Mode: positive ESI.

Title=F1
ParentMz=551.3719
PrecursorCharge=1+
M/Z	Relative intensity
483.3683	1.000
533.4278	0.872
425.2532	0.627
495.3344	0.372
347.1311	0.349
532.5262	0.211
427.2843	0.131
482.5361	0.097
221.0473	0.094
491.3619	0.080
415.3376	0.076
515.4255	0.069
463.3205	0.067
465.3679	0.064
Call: Tentative composition C35H51O5+. This scan alone may not settle the call. Much of the strong signal is not assigned to this ion. tR 14.3 min.

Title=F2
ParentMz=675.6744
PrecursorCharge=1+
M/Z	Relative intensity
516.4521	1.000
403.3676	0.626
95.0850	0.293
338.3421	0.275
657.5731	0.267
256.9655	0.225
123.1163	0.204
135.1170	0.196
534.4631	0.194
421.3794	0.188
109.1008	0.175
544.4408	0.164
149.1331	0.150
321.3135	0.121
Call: Tentative composition C44H87N2O2+. Another ion of the same compound would help confirm this. tR 14.4 min.

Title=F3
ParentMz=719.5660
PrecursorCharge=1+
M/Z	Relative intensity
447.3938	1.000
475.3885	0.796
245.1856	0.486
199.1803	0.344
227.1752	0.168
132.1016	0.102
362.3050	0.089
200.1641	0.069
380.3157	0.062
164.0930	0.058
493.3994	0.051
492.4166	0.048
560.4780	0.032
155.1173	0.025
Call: Fragments with one fitting formula: 164.0930 C7H10N5+, 132.1016 C6H14NO2+. Formula candidates: C39H80N2O7P+ 0.16; C41H75N4O6+ 0.16. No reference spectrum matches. tR 14.4 min.

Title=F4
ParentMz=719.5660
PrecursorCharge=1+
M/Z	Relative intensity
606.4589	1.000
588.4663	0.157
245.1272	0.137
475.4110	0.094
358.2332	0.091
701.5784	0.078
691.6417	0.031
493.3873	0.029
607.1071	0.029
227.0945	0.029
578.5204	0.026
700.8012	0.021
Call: Formula candidates: C39H80N2O7P+ 0.11. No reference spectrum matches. tR 14.4 min.

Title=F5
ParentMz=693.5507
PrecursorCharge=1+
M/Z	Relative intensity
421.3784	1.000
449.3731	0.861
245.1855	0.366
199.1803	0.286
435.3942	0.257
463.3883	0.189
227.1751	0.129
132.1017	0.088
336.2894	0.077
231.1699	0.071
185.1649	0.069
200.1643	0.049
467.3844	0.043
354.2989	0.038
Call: Fragments with one fitting formula: 132.1017 C6H14NO2+. Formula candidates: C37H78N2O7P+ 0.15. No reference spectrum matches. tR 14.4 min.

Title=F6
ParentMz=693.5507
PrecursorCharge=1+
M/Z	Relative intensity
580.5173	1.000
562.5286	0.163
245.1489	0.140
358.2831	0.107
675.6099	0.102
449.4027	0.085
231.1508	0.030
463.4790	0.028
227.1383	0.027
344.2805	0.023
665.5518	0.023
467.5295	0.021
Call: Formula candidates: C37H78N2O7P+ 0.12. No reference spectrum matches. tR 14.4 min.

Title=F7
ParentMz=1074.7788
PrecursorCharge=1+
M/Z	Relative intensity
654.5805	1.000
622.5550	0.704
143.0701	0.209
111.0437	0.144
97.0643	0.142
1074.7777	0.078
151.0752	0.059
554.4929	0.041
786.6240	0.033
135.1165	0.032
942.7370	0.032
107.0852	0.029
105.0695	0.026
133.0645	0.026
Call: Fragments with one fitting formula: 151.0752 C9H11O2+, 143.0701 C7H11O3+, 111.0437 C6H7O2+, 97.0643 C6H9O+. No confident formula. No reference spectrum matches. tR 14.4 min.

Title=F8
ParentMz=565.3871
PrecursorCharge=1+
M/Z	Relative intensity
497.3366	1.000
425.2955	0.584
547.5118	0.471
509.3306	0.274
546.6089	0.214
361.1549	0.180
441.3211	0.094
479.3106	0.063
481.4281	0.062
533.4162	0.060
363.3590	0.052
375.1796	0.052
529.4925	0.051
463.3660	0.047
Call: Tentative composition C36H53O5+. This scan alone may not settle the call. tR 14.4 min.

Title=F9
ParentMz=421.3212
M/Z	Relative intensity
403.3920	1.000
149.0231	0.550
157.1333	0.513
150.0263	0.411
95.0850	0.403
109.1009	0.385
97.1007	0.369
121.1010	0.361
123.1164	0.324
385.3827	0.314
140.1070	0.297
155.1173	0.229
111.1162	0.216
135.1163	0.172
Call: Fragments with one fitting formula: 157.1333 C8H17N2O+, 155.1173 C8H15N2O+, 140.1070 C8H14NO+, 135.1163 C10H15+, 123.1164 C9H15+, 121.1010 C9H13+, 111.1162 C8H15+, 109.1009 C8H13+, 97.1007 C7H13+, 95.0850 C7H11+. No confident formula. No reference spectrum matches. tR 14.5 min.

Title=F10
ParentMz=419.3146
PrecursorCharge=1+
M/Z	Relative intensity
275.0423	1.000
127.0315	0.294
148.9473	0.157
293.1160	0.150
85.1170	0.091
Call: Composition C26H43O4+; not identified further. This scan alone may not settle the call. Much of the strong signal is not assigned to this ion. tR 14.5 min.

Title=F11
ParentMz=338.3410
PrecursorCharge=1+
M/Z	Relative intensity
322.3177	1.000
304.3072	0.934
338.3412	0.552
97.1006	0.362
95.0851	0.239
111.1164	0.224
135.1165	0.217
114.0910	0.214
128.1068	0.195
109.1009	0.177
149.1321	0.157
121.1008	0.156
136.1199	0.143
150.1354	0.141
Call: Composition C22H44NO+; not identified further. Estimated probability 0.92. tR 14.5 min.
Peak assignments: 338.3412 C22H44NO+ precursor | 149.1321 C11H17+ | 135.1165 C10H15+ | 128.1068 C7H14NO+ | 121.1008 C9H13+ | 114.0910 C6H12NO+ | 111.1164 C8H15+ | 109.1009 C8H13+ | 97.1006 C7H13+ | 95.0851 C7H11+

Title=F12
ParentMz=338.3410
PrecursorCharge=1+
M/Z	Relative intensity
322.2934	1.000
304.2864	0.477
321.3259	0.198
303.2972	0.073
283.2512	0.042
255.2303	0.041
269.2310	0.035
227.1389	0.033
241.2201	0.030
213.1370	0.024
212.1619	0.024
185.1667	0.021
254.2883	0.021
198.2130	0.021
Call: Tentative composition C22H44NO+. This scan alone may not settle the call. Much of the strong signal is not assigned to this ion. tR 14.5 min.

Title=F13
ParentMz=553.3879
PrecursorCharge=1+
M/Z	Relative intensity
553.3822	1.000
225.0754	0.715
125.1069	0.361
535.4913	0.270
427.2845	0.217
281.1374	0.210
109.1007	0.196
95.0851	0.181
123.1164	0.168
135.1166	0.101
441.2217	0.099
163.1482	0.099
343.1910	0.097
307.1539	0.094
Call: Likely formula C35H52O5 ([M+H]+, ion C35H53O5+). Estimated probability 0.77. tR 14.5 min.
Peak assignments: 553.3822 C35H53O5+ precursor | 427.2845 C27H39O4+ | 307.1539 C17H23O5+ | 281.1374 C15H21O5+ | 225.0754 C11H13O5+ | 163.1482 C12H19+ | 135.1166 C10H15+ | 123.1164 C9H15+ | 109.1007 C8H13+ | 95.0851 C7H11+

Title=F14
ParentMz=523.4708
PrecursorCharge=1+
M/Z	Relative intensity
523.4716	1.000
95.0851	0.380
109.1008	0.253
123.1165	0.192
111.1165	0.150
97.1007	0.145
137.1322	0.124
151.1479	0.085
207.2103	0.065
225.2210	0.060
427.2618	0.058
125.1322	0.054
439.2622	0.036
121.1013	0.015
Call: Tentative composition C33H63O4+. tR 14.5 min.
Peak assignments: 523.4716 C33H63O4+ precursor | 225.2210 C15H29O+ | 207.2103 C15H27+ | 151.1479 C11H19+ | 137.1322 C10H17+ | 125.1322 C9H17+ | 123.1165 C9H15+ | 121.1013 C9H13+ | 111.1165 C8H15+ | 109.1008 C8H13+ | 97.1007 C7H13+ | 95.0851 C7H11+

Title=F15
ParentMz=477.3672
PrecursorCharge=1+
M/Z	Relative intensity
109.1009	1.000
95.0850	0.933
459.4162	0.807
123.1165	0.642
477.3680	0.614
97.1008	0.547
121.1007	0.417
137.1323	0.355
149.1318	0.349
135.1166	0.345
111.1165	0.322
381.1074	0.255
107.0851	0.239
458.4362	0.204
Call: Fragments with one fitting formula: 149.1318 C11H17+, 137.1323 C10H17+, 135.1166 C10H15+, 123.1165 C9H15+, 121.1007 C9H13+, 111.1165 C8H15+, 109.1009 C8H13+, 107.0851 C8H11+, 97.1008 C7H13+, 95.0850 C7H11+. No confident formula. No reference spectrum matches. tR 14.5 min.

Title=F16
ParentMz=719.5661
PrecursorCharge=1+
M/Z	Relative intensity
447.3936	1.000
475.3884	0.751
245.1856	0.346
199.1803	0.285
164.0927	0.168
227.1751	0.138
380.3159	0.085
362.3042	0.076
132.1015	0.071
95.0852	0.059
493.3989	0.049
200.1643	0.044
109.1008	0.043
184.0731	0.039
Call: Fragments with one fitting formula: 164.0927 C7H10N5+, 132.1015 C6H14NO2+, 95.0852 C7H11+. No confident formula. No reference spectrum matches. tR 14.5 min.

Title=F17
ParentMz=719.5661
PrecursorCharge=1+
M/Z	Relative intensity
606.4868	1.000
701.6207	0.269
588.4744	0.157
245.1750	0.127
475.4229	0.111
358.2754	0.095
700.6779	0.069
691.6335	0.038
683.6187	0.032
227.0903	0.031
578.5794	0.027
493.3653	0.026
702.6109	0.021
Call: Formula candidates: C39H80N2O7P+ 0.11. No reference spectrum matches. tR 14.5 min.

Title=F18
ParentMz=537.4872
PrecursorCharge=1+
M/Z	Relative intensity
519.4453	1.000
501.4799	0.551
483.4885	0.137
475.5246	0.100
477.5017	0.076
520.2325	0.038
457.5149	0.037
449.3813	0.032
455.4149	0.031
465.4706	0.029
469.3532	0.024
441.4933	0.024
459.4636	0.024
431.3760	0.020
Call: Composition C34H65O4+; not identified further. This scan alone may not settle the call. Much of the strong signal is not assigned to this ion. tR 14.6 min.

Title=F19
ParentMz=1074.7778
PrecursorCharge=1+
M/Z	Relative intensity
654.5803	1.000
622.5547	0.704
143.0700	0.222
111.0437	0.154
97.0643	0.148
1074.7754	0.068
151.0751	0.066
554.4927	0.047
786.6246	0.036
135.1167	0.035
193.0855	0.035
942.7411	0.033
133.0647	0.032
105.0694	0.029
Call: Fragments with one fitting formula: 143.0700 C7H11O3+, 111.0437 C6H7O2+, 97.0643 C6H9O+. No confident formula. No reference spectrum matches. tR 14.6 min.

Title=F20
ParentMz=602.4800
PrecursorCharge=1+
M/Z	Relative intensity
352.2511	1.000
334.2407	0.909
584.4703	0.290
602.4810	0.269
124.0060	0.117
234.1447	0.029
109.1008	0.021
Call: Tentative composition C34H68NO5S+. This scan alone may not settle the call. Estimated probability 0.69. tR 14.6 min.
Peak assignments: 602.4810 C34H68NO5S+ precursor | 584.4703 C34H66NO4S+ (H2O lost) | 352.2511 C17H38NO4S+ | 334.2407 C17H36NO3S+ | 124.0060 C2H6NO3S+

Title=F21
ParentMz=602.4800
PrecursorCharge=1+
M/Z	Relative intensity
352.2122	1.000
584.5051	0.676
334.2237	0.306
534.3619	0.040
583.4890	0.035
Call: Tentative composition C34H68NO5S+. This scan alone may not settle the call. tR 14.6 min.

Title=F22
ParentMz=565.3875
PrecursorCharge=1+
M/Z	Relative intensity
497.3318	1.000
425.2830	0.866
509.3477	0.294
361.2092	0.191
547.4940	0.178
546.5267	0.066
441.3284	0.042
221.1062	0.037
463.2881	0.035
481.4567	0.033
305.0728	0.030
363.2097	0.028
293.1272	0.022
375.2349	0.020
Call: Tentative composition C36H53O5+. This scan alone may not settle the call. Much of the strong signal is not assigned to this ion. tR 14.6 min.

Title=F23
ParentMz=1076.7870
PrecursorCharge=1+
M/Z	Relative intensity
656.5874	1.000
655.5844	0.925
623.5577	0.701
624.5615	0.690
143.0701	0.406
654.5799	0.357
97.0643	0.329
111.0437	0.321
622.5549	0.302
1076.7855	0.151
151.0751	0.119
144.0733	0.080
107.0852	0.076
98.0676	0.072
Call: Fragments with one fitting formula: 151.0751 C9H11O2+, 143.0701 C7H11O3+, 111.0437 C6H7O2+, 107.0852 C8H11+, 97.0643 C6H9O+. No confident formula. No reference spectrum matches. tR 14.6 min.

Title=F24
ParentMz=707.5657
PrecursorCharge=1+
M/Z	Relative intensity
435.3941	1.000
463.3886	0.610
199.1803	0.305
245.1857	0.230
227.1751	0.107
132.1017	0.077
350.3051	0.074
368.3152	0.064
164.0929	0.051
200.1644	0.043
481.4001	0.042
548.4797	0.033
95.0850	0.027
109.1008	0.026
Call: Fragments with one fitting formula: 164.0929 C7H10N5+, 132.1017 C6H14NO2+. Formula candidates: C40H75N4O6+ 0.14. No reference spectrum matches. tR 14.6 min.

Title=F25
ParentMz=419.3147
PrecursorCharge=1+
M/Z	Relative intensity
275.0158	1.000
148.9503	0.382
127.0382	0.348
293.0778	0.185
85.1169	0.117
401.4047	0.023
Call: Tentative composition C26H43O4+. Much of the strong signal is not assigned to this ion. tR 14.6 min.

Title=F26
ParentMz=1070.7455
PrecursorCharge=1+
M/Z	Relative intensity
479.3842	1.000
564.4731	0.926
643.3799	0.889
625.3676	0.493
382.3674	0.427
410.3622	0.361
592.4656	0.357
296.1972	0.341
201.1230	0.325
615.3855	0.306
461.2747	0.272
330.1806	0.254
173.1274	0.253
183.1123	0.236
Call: No confident formula. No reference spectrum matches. tR 14.6 min.

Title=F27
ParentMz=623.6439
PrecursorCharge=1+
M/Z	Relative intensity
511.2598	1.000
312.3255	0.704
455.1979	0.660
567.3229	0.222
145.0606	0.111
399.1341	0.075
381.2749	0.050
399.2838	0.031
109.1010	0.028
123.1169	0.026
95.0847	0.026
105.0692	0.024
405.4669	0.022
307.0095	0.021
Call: Tentative composition C40H83N2O2+. This scan alone may not settle the call. Much of the strong signal is not assigned to this ion. tR 14.7 min.

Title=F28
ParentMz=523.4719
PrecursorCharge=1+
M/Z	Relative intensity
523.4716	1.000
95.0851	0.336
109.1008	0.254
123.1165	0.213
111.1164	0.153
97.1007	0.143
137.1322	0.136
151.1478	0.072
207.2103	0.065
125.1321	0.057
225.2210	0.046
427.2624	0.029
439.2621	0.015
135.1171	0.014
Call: Tentative composition C33H63O4+. tR 14.7 min.
Peak assignments: 523.4716 C33H63O4+ precursor | 225.2210 C15H29O+ | 207.2103 C15H27+ | 151.1478 C11H19+ | 137.1322 C10H17+ | 135.1171 C10H15+ | 125.1321 C9H17+ | 123.1165 C9H15+ | 111.1164 C8H15+ | 109.1008 C8H13+ | 97.1007 C7H13+ | 95.0851 C7H11+

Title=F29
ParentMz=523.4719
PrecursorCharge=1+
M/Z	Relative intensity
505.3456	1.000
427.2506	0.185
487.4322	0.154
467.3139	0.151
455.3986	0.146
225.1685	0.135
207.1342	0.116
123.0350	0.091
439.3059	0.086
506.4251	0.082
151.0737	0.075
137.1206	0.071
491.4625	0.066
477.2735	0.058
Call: Composition C33H63O4+; not identified further. This scan alone may not settle the call. Much of the strong signal is not assigned to this ion. tR 14.7 min.

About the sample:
Source given for the study: soil microbial community
Acquired on: LTQ Orbitrap Velos Pro
Run details: material: arid grassland soil; method: LC-MS/MS positive mode, reversed-phase lipidomics; treatment: dry soil, no rewetting; time: 0 min after wet-up
Data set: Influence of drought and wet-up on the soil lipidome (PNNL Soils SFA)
Tags: soil lipidomics, drought, wet-up
Repository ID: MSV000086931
